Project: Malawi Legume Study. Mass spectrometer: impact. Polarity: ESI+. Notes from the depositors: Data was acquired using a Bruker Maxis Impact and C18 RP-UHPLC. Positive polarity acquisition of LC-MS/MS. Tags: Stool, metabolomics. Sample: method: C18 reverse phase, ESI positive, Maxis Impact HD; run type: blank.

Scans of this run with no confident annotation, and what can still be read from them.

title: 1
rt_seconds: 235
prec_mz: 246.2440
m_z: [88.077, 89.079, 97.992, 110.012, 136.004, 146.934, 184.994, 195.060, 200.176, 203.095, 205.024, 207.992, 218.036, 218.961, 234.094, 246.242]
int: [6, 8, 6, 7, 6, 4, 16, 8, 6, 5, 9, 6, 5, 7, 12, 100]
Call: Ion formula probably C14H32NO2+. This scan alone may not settle the call.

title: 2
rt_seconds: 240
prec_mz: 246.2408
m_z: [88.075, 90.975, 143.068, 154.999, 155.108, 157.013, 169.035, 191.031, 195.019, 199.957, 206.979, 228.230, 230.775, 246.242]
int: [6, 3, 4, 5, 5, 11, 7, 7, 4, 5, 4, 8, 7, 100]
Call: Ion formula probably C14H32NO2+. This scan alone may not settle the call.

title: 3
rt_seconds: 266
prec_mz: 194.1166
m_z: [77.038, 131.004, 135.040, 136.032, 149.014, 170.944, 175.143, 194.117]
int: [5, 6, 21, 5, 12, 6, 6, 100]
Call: Ion formula probably C11H16NO2+. This scan alone may not settle the call.

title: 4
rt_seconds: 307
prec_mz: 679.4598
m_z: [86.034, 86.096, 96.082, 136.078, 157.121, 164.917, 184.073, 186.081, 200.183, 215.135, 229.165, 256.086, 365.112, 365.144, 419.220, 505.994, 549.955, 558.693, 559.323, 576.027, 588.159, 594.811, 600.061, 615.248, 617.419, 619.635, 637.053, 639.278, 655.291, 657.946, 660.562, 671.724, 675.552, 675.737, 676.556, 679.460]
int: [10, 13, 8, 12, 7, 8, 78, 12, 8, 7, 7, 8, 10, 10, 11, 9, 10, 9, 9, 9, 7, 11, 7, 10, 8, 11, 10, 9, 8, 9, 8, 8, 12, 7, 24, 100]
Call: Low-mass fragments fit 96.082 C6H10N+, 86.096 C5H12N+.

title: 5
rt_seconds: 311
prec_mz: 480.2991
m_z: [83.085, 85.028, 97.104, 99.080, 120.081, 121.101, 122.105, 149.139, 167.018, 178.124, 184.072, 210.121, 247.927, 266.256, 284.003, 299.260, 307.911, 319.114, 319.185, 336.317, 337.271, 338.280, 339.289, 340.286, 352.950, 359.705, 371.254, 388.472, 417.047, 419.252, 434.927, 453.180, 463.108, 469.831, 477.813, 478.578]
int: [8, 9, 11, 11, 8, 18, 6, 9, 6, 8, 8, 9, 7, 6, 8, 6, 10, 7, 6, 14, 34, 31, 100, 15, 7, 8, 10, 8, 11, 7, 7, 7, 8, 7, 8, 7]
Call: Low-mass fragments fit 149.139 C5H17N4O+, 121.101 C9H13+, 120.081 C8H10N+, 85.028 C4H5O2+, 83.085 C6H11+.

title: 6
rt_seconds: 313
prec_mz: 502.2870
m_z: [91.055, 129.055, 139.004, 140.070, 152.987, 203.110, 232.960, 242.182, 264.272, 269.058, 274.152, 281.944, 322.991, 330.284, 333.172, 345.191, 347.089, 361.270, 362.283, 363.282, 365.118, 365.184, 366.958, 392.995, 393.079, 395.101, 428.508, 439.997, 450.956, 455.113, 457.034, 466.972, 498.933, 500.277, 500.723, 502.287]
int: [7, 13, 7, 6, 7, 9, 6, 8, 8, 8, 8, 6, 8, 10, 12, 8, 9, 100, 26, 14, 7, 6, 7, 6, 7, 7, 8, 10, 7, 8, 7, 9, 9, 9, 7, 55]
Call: Tentatively the lipid LPE 18:1 (C23H46NO7P, [M+Na]+). Another ion of the same compound would help confirm this. Confidence 0.59.
Annotated peaks: 502.287 precursor; 362.283 C19H41NO3P+; 361.270 C21H38NaO3+; 274.152 C11H26NNaO3P+; 140.070 C7H10NO2+; 129.055 C6H9O3+; 91.055 C7H7+

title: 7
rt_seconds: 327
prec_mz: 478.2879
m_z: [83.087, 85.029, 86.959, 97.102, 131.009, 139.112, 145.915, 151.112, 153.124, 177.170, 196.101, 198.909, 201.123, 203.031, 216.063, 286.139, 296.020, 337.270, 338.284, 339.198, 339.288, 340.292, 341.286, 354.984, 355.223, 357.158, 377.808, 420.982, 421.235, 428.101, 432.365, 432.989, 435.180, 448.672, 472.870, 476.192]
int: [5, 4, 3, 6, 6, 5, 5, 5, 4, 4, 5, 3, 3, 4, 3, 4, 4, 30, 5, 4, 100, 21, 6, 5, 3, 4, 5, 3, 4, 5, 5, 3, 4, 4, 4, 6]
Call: Precursor loses C2H8NO4P to 337.270. Low-mass fragments fit 97.102 C7H13+.

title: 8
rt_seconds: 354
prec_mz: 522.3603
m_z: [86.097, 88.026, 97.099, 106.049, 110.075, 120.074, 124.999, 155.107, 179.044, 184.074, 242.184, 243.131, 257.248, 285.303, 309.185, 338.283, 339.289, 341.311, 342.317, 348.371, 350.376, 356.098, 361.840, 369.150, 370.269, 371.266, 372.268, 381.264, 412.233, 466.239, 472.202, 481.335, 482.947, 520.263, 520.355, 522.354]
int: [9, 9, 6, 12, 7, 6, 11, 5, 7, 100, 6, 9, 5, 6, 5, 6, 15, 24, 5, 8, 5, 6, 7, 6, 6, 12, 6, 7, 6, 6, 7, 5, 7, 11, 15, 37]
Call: Ion formula probably C26H53NO7P+. This scan alone may not settle the call. Confidence 0.69.
Annotated peaks: 522.354 precursor; 372.268 C20H39NO3P+; 350.376 C24H48N+; 342.317 C24H40N+; 339.289 C21H39O3+; 309.185 C14H30O5P+; 257.248 C16H33O2+; 184.074 C5H15NO4P+; 155.107 C9H15O2+; 124.999 C2H6O4P+; 106.049 C3H8NO3+; 86.097 C5H12N+

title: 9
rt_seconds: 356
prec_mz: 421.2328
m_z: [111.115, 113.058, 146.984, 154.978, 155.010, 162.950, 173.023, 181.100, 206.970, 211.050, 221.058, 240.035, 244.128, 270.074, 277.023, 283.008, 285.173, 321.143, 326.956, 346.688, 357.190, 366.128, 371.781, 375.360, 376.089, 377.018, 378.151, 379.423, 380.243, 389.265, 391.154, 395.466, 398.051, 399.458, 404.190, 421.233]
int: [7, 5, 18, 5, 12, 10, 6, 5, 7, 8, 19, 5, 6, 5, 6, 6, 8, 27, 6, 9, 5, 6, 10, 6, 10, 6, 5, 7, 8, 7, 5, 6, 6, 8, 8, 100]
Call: Tentatively Tri(butoxyethyl)phosphate, CCCCOCCOP(=O)(OCCOCCCC)OCCOCCCC (C18H39O7P, [M+Na]+).

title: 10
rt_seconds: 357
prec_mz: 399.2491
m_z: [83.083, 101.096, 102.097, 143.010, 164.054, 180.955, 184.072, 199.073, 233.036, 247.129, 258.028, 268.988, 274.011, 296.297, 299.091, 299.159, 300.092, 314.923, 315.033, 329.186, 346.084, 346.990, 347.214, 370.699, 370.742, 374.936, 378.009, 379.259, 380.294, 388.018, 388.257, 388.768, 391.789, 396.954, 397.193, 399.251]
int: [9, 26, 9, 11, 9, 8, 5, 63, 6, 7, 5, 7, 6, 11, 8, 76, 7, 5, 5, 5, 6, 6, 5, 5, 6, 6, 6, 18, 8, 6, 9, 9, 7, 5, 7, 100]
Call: Ion formula probably C18H40O7P+.

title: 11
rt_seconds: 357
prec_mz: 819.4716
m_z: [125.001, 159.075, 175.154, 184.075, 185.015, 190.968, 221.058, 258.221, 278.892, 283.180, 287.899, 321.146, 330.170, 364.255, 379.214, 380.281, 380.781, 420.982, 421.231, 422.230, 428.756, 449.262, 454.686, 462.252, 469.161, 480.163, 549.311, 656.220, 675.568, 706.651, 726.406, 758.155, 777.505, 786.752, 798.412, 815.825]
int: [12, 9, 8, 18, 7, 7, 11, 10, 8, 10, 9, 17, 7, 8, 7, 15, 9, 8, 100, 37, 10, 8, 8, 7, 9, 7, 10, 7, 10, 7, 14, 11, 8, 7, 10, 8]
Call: The ion is C36H78NaO14P2+. This scan alone may not settle the call. Confidence 0.92.
Annotated peaks: 469.161 C15H35O12P2+; 190.968 CH3O11+

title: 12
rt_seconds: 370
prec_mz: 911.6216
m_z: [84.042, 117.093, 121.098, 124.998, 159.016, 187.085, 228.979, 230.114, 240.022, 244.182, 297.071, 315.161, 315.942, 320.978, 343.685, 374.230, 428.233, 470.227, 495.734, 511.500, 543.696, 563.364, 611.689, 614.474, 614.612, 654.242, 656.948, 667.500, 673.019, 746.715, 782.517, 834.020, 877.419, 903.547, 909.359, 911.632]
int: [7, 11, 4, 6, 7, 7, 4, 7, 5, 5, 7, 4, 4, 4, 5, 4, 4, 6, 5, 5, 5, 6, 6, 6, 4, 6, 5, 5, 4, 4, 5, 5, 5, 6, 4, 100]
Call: Ion formula probably C45H92NaO16+. Another ion of the same compound would help confirm this.

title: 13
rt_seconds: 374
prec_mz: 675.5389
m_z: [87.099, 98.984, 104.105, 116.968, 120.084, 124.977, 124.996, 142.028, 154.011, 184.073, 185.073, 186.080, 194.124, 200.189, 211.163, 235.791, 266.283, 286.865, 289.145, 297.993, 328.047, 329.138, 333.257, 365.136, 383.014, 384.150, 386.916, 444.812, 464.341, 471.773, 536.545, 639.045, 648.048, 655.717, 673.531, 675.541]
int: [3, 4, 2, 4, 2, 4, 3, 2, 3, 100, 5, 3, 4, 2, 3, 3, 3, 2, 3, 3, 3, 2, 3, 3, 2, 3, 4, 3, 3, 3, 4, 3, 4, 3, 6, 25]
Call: Tentatively the lipid SM 32:1;O2 (C37H75N2O6P, [M+H]+). Confidence 0.57.
Annotated peaks: 675.541 precursor; 184.073 C5H15NO4P+

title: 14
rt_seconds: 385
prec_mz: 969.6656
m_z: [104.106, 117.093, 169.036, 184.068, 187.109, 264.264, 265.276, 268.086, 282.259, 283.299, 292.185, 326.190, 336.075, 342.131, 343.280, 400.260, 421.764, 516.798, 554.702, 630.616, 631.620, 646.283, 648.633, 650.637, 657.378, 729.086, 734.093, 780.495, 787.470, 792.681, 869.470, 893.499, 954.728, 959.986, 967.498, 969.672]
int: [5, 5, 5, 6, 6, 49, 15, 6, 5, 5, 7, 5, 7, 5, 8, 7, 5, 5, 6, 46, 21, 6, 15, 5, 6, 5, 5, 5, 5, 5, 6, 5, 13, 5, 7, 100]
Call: The ion is C48H98NaO17+. Another ion of the same compound would help confirm this.

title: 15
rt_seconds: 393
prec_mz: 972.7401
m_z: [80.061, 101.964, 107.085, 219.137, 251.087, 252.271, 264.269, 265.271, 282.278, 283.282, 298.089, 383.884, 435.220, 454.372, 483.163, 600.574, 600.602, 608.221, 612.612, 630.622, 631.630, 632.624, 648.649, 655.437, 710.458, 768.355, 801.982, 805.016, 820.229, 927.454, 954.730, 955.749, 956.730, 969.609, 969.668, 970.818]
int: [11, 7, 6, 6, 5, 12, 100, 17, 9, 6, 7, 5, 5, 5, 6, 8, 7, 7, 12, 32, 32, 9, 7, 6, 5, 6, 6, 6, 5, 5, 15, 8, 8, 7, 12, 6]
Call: Likely the lipid Hex2Cer 42:2;O2 (C54H101NO13, [M+H]+). Confidence 0.85.
Annotated peaks: 954.730 C54H100NO12+; 655.437 C36H63O10+; 630.622 C42H80NO2+; 612.612 C42H78NO+; 600.574 C40H74NO2+; 454.372 C30H48NO2+; 282.278 C18H36NO+; 264.269 C18H34N+; 252.271 C17H34N+; 251.087 C20H11+; 219.137 C14H19O2+; 107.085 C8H11+

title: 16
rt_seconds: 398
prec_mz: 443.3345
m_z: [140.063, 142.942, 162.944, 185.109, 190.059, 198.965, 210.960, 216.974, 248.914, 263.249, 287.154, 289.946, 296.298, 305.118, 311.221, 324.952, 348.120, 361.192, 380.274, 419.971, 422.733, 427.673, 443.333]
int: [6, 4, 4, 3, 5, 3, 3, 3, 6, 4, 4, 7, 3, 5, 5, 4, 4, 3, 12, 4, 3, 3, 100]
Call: The ion is C23H48NaO6+. Another ion of the same compound would help confirm this.
